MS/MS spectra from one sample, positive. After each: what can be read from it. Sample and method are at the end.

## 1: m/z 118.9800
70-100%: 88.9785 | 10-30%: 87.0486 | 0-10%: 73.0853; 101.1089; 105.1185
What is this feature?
Likely inorganic or metal-containing ion. This scan alone may not settle the call. Observed at 589 s.

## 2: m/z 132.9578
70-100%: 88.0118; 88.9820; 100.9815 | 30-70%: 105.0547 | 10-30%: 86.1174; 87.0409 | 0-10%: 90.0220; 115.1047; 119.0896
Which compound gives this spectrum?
Likely inorganic or metal-containing ion. This scan alone may not settle the call. Observed at 589 s.

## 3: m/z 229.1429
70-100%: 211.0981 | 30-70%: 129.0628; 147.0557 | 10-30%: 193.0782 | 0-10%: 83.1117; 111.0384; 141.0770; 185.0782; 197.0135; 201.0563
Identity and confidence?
Composition C12H21O4+; not identified further. This scan alone may not settle the call. Some main peaks are unassigned, so the spectrum may be mixed. Observed at 589 s.

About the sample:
Species: Homo sapiens
Mass spectrometer: LTQ Orbitrap Velos (Thermo Scientific)
Material: maternal plasma
Dataset: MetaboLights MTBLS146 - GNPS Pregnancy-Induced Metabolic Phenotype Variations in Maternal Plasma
